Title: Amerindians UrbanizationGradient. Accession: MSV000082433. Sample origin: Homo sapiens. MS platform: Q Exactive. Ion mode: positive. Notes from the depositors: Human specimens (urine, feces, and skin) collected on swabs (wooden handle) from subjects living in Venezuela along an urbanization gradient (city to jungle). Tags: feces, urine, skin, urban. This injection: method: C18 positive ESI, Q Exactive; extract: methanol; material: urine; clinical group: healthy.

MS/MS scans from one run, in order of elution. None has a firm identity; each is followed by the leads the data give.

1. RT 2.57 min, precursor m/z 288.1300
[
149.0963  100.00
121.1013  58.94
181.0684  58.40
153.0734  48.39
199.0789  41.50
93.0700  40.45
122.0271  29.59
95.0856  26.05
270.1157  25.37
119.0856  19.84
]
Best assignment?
By mass alone: 121.1013 C9H13+, 119.0856 C9H11+, 95.0856 C7H11+, 93.0700 C7H9+. Formula: undetermined. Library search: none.

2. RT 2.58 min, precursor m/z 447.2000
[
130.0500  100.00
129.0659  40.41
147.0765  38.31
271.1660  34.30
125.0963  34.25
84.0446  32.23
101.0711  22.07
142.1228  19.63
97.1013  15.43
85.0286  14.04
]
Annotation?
Likely formula C19H30N2O10 ([M+H]+, ion C19H31N2O10+). (p = 0.81).
Peak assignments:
271.1660: C13H23N2O4+ (loss of C6H8O6)
147.0765: C5H11N2O3+
142.1228: C8H16NO+
130.0500: C5H8NO3+
129.0659: C5H9N2O2+
125.0963: C8H13O+
101.0711: C4H9N2O+
97.1013: C7H13+
85.0286: C4H5O2+
84.0446: C4H6NO+

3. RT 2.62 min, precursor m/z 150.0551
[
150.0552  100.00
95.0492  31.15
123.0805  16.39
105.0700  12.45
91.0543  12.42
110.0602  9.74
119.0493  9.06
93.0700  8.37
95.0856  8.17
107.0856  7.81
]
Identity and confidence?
Likely formula C8H7NO2 ([M+H]+, ion C8H8NO2+). (p = 0.79).
Peak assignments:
150.0552: C8H8NO2+ (precursor)
95.0492: C6H7O+ (loss of C2HNO)
91.0543: C7H7+ (loss of CHNO2)

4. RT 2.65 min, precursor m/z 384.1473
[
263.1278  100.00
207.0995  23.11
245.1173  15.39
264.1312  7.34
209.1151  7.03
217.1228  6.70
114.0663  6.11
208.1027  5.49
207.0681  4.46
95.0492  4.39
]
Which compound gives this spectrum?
Tentative composition C18H26NO6S+. A better scan would help confirm this. (p = 0.70).
Peak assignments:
263.1278: C15H19O4+ (loss of C3H7NO2S)
245.1173: C15H17O3+ (loss of C3H9NO3S)
217.1228: C14H17O2+ (loss of C4H9NO4S)
95.0492: C6H7O+

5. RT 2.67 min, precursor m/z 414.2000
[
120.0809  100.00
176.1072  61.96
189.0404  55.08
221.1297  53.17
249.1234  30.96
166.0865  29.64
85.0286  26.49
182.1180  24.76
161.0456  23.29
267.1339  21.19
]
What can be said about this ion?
By mass alone: 120.0809 C8H10N+, 85.0286 C4H5O2+. Possible markers: 120.0809 (phenylalanine immonium). Formula: undetermined. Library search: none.

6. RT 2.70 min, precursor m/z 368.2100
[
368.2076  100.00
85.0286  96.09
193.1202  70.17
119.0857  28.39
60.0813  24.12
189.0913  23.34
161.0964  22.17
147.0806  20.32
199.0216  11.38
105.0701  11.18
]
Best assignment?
By mass alone: 119.0857 C9H11+, 105.0701 C8H9+, 85.0286 C4H5O2+, 60.0813 C3H10N+. Possible markers: 85.0286 (the acylcarnitine marker). Formula: undetermined. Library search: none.

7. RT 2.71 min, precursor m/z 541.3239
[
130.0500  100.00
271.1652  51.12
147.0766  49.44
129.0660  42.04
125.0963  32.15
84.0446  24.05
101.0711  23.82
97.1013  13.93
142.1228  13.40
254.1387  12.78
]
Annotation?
Tentative composition C26H45N4O8+. (p = 0.85).
Peak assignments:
271.1652: C13H23N2O4+
254.1387: C13H20NO4+
147.0766: C5H11N2O3+
142.1228: C8H16NO+
130.0500: C5H8NO3+
129.0660: C5H9N2O2+
125.0963: C8H13O+
101.0711: C4H9N2O+
97.1013: C7H13+
84.0446: C4H6NO+

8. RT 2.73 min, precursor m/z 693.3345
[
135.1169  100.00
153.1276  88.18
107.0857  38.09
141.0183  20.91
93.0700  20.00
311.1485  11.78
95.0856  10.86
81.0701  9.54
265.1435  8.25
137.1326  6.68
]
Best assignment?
Tentative composition C32H53O16+. (p = 0.80).
Peak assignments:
311.1485: C16H23O6+
265.1435: C15H21O4+
153.1276: C10H17O+
141.0183: C6H5O4+
137.1326: C10H17+
135.1169: C10H15+
107.0857: C8H11+
95.0856: C7H11+
93.0700: C7H9+
81.0701: C6H9+

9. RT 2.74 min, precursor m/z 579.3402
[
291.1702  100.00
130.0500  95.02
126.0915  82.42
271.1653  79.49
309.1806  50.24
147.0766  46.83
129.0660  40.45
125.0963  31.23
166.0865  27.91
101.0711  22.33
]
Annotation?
By mass alone: 147.0766 C5H11N2O3+, 130.0500 C5H8NO3+, 129.0660 C5H9N2O2+, 126.0915 C7H12NO+, 125.0963 C8H13O+, 101.0711 C4H9N2O+. Candidate ion formulas, none certain: C29H47N4O8+ (score 0.09, explains 100%). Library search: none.

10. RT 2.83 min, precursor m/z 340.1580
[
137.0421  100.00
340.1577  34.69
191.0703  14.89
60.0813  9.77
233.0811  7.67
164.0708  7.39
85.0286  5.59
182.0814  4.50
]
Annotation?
Likely formula C17H26NO4S ([M]+, ion C17H26NO4S+). (p = 0.75).
Chance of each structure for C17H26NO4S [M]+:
CSC(CC(=O)OC(CC(=O)O)C[N+](C)(C)C)c1ccccc1 (in silico), p=0.16
other, p=0.84
Peak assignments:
340.1577: C17H26NO4S+ (precursor)
233.0811: C13H13O4+ (loss of C4H13NS)
191.0703: C11H11O3+ (loss of C6H15NOS)
182.0814: C9H12NO3+ (loss of C8H14OS)
164.0708: C9H10NO2+ (loss of C8H16O2S)
137.0421: C8H9S+
85.0286: C4H5O2+
60.0813: C3H10N+

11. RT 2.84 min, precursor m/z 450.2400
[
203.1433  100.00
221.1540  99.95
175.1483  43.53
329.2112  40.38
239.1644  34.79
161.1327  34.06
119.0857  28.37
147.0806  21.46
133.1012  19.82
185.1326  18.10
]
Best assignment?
By mass alone: 161.1327 C12H17+, 133.1012 C10H13+, 119.0857 C9H11+. Candidate ion formulas, none certain: C26H32N3O4+ (score 0.22, explains 96%). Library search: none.

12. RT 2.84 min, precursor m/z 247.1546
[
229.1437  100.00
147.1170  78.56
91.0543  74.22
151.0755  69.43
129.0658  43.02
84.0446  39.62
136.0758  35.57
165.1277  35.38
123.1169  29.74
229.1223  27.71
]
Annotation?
Tentative composition C12H23O5+. (p = 0.69).
Chance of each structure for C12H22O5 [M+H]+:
3-hydroxydodecanedioic acid, O=C(O)CCCCCCCCC(O)CC(=O)O, p=0.48
5-hydroxydodecanedioic acid, O=C(O)CCCCCCC(O)CCCC(=O)O, p=0.03
other, p=0.49
Peak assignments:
229.1437: C12H21O4+ (loss of H2O)
165.1277: C11H17O+ (loss of CH6O4)
151.0755: C9H11O2+ (loss of C3H12O3)
147.1170: C11H15+ (loss of CH8O5)
123.1169: C9H15+ (loss of C3H8O5)
91.0543: C7H7+ (loss of C5H16O5)

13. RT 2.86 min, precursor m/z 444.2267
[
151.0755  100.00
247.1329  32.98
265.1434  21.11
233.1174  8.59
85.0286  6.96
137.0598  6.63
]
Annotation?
By mass alone: 85.0286 C4H5O2+. Candidate ion formulas, none certain: C20H35N3O6P+ (score 0.10, explains 100%). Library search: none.

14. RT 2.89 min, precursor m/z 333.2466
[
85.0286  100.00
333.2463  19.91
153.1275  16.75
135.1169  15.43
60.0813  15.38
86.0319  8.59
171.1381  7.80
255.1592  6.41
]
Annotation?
Tentative composition C17H34NO5+. What was isolated is the M+1 isotope of that ion. (p = 0.64)

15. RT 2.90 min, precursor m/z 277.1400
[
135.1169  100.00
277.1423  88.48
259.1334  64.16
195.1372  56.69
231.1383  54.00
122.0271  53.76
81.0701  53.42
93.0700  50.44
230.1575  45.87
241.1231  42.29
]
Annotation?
By mass alone: 135.1169 C10H15+, 93.0700 C7H9+, 81.0701 C6H9+. Formula: undetermined. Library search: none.
